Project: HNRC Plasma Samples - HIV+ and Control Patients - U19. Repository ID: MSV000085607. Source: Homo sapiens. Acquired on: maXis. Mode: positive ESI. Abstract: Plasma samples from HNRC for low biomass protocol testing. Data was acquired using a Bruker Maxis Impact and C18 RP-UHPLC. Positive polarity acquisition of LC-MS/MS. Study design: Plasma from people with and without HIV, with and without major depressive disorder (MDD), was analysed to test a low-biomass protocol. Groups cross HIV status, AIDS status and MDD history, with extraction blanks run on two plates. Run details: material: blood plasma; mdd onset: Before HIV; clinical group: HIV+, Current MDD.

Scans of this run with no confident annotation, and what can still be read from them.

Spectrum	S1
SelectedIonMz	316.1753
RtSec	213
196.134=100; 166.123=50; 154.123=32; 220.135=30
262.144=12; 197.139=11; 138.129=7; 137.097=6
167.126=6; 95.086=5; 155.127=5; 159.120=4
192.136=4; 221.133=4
C15H26NO6+; most likely C15H25NO6 as [M+H]+. No structure assigned. Estimated probability 0.85.
Assigned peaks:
- 95.086 = C7H11+
- 137.097 = C9H13O+
- 138.129 = C9H16N+
- 154.123 = C9H16NO+
- 166.123 = C10H16NO+
- 196.134 = C11H18NO2+
- 262.144 = C15H20NO3+

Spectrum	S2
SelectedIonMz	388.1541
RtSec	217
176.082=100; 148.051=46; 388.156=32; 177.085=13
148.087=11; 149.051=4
[M+H]+ of C19H22ClN5O2; best candidate, uncertain: 4'-hydroxytrazodone, O=c1n(CCCN2CCN(c3ccc(O)c(Cl)c3)CC2)nc2ccccn12. Estimated probability 0.63.
Assigned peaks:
- 148.051 = C7H6N3O+
- 148.087 = C8H10N3+
- 176.082 = C9H10N3O+
- 388.156 = precursor
Chance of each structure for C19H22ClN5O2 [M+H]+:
- 4'-hydroxytrazodone, O=c1n(CCCN2CCN(c3ccc(O)c(Cl)c3)CC2)nc2ccccn12: 0.63
- O=c1n(CCC[N+]2([O-])CCN(c3cccc(Cl)c3)CC2)nc2ccccn12: 0.04
- other: 0.33

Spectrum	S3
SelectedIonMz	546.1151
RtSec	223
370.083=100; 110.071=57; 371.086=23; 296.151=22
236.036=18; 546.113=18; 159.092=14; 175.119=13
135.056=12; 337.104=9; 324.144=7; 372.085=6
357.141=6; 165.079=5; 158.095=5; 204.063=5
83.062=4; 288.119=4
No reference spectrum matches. Formula: undetermined. Losses from the precursor: C6H8O6 to 370.083. Low-mass fragments fit 159.092 C10H11N2+, 110.071 C5H8N3+. Commonly read as 110.071 (histidine immonium), though other structures fit.

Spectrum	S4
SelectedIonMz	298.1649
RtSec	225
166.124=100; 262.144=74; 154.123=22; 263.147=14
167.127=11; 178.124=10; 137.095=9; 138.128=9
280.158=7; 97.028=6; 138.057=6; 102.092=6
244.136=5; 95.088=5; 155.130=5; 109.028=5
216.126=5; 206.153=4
The ion is C15H24NO5+. This scan alone may not settle the call. Much of the strong signal is not assigned to this ion.

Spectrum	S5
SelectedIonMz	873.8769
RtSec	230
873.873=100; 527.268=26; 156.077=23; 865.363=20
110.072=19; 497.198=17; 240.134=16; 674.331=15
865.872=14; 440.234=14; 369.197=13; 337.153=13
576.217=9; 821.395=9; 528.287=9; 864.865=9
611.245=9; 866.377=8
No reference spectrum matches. Formula: undetermined. Low-mass fragments fit 156.077 C6H10N3O2+, 110.072 C5H8N3+. Commonly read as 110.072 (histidine immonium), though other structures fit.

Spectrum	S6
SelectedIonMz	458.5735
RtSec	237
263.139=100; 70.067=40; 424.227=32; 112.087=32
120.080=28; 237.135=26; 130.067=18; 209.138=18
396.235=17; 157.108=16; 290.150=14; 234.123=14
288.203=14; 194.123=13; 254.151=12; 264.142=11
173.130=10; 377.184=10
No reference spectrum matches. Formula: undetermined. Low-mass fragments fit 120.080 C8H10N+, 112.087 C5H10N3+. Commonly read as 120.080 (phenylalanine immonium), though other structures fit.

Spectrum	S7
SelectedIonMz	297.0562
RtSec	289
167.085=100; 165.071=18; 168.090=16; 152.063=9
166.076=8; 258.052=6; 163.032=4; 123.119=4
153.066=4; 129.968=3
[M+Na]+ of C15H14O3S; best candidate, uncertain: Modafinil acid, O=C(O)CS(=O)C(c1ccccc1)c1ccccc1. Estimated probability 0.67.
Assigned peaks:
- 165.071 = C13H9+
- 167.085 = C13H11+
Chance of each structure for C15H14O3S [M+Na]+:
- Modafinil acid, O=C(O)CS(=O)C(c1ccccc1)c1ccccc1: 0.67
- other: 0.33

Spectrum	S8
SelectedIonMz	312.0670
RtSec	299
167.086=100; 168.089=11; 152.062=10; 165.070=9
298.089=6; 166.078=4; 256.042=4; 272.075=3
[M+Na]+ of C15H15NO3S; best candidate, uncertain: Adrafinil, O=C(CS(=O)C(c1ccccc1)c1ccccc1)NO. Estimated probability 0.61.
Assigned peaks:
- 152.062 = C12H8+•
- 165.070 = C13H9+
- 167.086 = C13H11+
Chance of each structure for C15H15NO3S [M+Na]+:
- Adrafinil, O=C(CS(=O)C(c1ccccc1)c1ccccc1)NO: 0.61
- other: 0.39

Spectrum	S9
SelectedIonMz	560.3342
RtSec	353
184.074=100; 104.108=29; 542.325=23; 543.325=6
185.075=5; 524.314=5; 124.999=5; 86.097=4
C28H51NO8P+; most likely C28H50NO8P as [M+H]+. No structure assigned. Estimated probability 0.99.
Assigned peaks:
- 86.097 = C5H12N+
- 104.108 = C5H14NO+
- 184.074 = C5H15NO4P+
- 524.314 = C28H47NO6P+
- 542.325 = C28H49NO7P+

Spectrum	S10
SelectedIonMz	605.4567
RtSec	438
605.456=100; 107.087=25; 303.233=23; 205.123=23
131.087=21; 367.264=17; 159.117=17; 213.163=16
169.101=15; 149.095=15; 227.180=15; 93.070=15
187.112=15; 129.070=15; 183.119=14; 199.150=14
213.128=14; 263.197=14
Ion formula probably C40H61O4+. Estimated probability 0.58.
Assigned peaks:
- 93.070 = C7H9+
- 129.070 = C10H9+
- 159.117 = C12H15+
- 169.101 = C13H13+
- 187.112 = C13H15O+
- 205.123 = C13H17O2+
- 213.128 = C15H17O+
- 227.180 = C17H23+
- 303.233 = C20H31O2+
- 367.264 = C25H35O2+
- 605.456 = precursor

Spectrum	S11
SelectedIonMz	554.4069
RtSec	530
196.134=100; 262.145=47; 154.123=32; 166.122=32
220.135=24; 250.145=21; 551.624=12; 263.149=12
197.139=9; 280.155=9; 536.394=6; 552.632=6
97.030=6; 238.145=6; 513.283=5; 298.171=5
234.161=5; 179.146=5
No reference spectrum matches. Candidate ion formulas, none certain: C31H56NO7+, score 0.89. The first would be C31H55NO7 as [M+H]+. Under C31H56NO7+: fragments: 536.394 C31H54NO6+, 280.155 C15H22NO4+, 262.145 C15H20NO3+, 250.145 C14H20NO3+, 238.145 C13H20NO3+, 196.134 C11H18NO2+, 166.122 C10H16NO+, 154.123 C9H16NO+.

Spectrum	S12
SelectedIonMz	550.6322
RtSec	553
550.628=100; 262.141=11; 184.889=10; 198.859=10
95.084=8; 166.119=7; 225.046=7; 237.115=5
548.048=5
Likely siloxane background ion. This scan alone may not settle the call. Estimated probability 0.81.

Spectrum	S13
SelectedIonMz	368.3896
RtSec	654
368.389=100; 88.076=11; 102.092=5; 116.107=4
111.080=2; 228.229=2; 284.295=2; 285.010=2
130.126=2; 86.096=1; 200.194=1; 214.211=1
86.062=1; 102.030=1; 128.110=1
Ion formula probably C24H50NO+. The call may need more than this one scan. Estimated probability 0.61.
Assigned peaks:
- 86.096 = C5H12N+
- 88.076 = C4H10NO+
- 102.092 = C5H12NO+
- 111.080 = C7H11O+
- 116.107 = C6H14NO+
- 284.295 = C18H38NO+
- 368.389 = precursor
Chance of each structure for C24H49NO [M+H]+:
- tetracosanamide, CCCCCCCCCCCCCCCCCCCCCCCC(N)=O: 0.25
- other: 0.75

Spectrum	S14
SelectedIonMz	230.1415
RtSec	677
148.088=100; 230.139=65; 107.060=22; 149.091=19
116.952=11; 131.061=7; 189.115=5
C12H16N5+; most likely C12H15N5 as [M+H]+. No structure assigned. Estimated probability 0.89.
Assigned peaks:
- 107.060 = C6H7N2+
- 131.061 = C8H7N2+
- 148.088 = C8H10N3+
- 230.139 = precursor
Chance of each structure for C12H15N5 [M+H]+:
- Cc1cc(Nc2cc(C)nc(C)n2)nc(C)n1: 0.32
- other: 0.68

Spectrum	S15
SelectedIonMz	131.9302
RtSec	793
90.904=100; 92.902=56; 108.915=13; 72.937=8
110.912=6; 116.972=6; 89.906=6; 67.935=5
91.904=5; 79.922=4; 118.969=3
Likely inorganic or metal-containing ion. Estimated probability 0.80.

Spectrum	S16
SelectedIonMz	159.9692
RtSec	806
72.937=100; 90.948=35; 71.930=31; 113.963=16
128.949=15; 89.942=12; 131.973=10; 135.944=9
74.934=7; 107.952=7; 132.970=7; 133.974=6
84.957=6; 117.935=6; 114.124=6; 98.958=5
Likely inorganic or metal-containing ion. Estimated probability 0.80.
